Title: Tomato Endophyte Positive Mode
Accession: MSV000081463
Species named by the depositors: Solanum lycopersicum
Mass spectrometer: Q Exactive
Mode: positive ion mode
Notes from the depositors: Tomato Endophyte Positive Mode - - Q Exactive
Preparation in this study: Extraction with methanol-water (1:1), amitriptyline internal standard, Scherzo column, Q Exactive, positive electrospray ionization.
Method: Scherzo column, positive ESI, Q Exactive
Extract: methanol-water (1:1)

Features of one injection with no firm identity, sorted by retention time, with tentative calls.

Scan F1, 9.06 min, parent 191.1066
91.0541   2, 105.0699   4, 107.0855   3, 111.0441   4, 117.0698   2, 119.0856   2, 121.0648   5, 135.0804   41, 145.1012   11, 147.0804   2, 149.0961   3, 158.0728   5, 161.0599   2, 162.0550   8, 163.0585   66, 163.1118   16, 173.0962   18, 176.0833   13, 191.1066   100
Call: Composition C12H15O2+; not identified further. Estimated probability 0.99.
Peak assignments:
  105.0699 C8H9+ (C4H6O2 lost)
  111.0441 C6H7O2+ (C6H8 lost)
  121.0648 C8H9O+ (C4H6O lost)
  135.0804 C9H11O+ (C3H4O lost)
  145.1012 C11H13+ (CH2O2 lost)
  163.1118 C11H15O+ (CO lost)
  173.0962 C12H13O+ (H2O lost)
  176.0833 C11H12O2+•
  191.1066 C12H15O2+ precursor
Candidates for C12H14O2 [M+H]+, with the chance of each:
  5-hydroxy-2,4,6-trimethyl-2,3-dihydroinden-1-one, Cc1cc2c(c(C)c1O)CC(C)C2=O: 0.07
  7-hydroxy-5,8-dimethyl-3,4-dihydro-2H-naphthalen-1-one, Cc1cc(O)c(C)c2c1CCCC2=O: 0.06
  4-hydroxy-2,5,7-trimethyl-2,3-dihydroinden-1-one, Cc1cc(C)c2c(c1O)CC(C)C2=O: 0.06
  not listed: 0.81

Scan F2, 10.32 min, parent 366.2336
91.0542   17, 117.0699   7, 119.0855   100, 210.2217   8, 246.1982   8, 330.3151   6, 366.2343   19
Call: By mass alone: 119.0855 C9H11+, 117.0699 C9H9+, 91.0542 C7H7+.

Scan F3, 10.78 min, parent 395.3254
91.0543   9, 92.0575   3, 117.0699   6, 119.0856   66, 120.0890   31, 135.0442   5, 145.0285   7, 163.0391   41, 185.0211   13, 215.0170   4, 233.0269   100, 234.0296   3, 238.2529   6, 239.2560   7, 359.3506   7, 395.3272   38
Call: By mass alone: 119.0856 C9H11+, 117.0699 C9H9+, 91.0543 C7H7+.

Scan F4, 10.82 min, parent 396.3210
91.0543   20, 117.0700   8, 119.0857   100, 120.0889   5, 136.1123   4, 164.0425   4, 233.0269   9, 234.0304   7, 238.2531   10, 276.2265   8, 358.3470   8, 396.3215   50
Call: Tentative formulas, best first: C22H42N3O3+ 0.19. By mass alone: 119.0857 C9H11+, 117.0700 C9H9+, 91.0543 C7H7+.

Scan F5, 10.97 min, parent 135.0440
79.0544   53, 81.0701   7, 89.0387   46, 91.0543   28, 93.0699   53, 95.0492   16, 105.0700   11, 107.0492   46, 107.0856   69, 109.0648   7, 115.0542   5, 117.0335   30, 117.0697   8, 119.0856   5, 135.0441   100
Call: Composition C8H7O2+; not identified further. Possibly formed in the source. Estimated probability 1.00.
Peak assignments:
  79.0544 C6H7+ (C2O2 lost)
  89.0387 C7H5+ (CH2O2 lost)
  91.0543 C7H7+ (CO2 lost)
  107.0492 C7H7O+ (CO lost)
  117.0335 C8H5O+ (H2O lost)
  135.0441 C8H7O2+ precursor

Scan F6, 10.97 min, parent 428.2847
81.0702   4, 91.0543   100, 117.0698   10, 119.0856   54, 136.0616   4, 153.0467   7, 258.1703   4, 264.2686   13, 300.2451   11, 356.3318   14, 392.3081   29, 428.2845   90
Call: C25H44Cl2N+; most likely C25H43Cl2N as [M+H]+. No structure assigned. Likely class: Benzene and substituted derivatives. Estimated probability 0.82.
Peak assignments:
  81.0702 C6H9+
  91.0543 C7H7+
  117.0698 C9H9+
  119.0856 C9H11+
  153.0467 C9H10Cl+
  264.2686 C18H34N+ (C7H10Cl2 lost)
  300.2451 C18H35ClN+ (C7H9Cl lost)
  392.3081 C25H43ClN+ (HCl lost)
  428.2845 C25H44Cl2N+ precursor

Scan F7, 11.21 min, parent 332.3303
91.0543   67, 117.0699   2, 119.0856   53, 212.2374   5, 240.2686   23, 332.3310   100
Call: Best ion formula, uncertain: C23H42N+. Estimated probability 0.79.
Peak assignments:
  91.0543 C7H7+
  119.0856 C9H11+
  212.2374 C14H30N+ (C9H12 lost)
  240.2686 C16H34N+ (C7H8 lost)
  332.3310 C23H42N+ precursor
Candidates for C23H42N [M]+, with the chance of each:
  dodecyl-[(4-ethylphenyl)methyl]-dimethylazanium, CCCCCCCCCCCC[N+](C)(C)Cc1ccc(CC)cc1: 0.27
  Benzyl-dimethyl-tetradecylammonium, CCCCCCCCCCCCCC[N+](C)(C)Cc1ccccc1: 0.08
  dodecyl-dimethyl-(1-phenylpropan-2-yl)azanium, CCCCCCCCCCCC[N+](C)(C)C(C)Cc1ccccc1: 0.06
  not listed: 0.59

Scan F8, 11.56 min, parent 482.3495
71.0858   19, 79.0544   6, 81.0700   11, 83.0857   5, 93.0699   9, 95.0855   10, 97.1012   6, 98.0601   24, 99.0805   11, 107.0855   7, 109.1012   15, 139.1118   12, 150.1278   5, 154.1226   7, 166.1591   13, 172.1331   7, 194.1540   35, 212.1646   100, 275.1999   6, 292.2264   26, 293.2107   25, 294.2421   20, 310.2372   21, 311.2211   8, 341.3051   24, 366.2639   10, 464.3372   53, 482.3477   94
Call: Tentative formulas, best first: C24H50N3NaO3P+ 0.10. By mass alone: 172.1331 C9H18NO2+, 166.1591 C11H20N+, 154.1226 C9H16NO+, 150.1278 C10H16N+, 139.1118 C9H15O+, 109.1012 C8H13+, 107.0855 C8H11+, 99.0805 C6H11O+, 98.0601 C5H8NO+, 97.1012 C7H13+, 95.0855 C7H11+, 93.0699 C7H9+, 83.0857 C6H11+, 81.0700 C6H9+, 79.0544 C6H7+, 71.0858 C5H11+.

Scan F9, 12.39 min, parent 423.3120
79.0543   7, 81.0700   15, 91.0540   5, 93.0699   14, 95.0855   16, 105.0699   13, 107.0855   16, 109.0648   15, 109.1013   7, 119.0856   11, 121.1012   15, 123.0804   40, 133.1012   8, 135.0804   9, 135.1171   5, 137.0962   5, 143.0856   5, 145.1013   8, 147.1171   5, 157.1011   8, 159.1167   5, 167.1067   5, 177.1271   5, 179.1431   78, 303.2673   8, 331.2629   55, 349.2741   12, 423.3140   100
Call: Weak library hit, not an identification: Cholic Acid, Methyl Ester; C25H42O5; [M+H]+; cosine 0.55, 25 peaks. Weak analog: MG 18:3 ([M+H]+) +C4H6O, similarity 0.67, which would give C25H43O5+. Tentative formulas, best first: C25H43O5+ 0.44. By mass alone: 159.1167 C12H15+, 157.1011 C12H13+, 147.1171 C11H15+, 145.1013 C11H13+, 143.0856 C11H11+, 137.0962 C9H13O+, 135.1171 C10H15+, 135.0804 C9H11O+, 133.1012 C10H13+, 123.0804 C8H11O+, 121.1012 C9H13+, 119.0856 C9H11+, 109.1013 C8H13+, 109.0648 C7H9O+, 107.0855 C8H11+, 105.0699 C8H9+, 95.0855 C7H11+, 93.0699 C7H9+, 91.0540 C7H7+, 81.0700 C6H9+, 79.0543 C6H7+.

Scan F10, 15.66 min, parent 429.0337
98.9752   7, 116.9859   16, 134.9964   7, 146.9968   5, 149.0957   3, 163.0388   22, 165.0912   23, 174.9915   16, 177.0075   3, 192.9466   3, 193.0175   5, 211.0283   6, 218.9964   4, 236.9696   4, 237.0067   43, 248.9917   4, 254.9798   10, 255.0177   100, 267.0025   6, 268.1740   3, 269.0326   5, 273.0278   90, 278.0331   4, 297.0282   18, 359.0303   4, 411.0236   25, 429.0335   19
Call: Reads as metal adduct ion. Estimated probability 0.57.
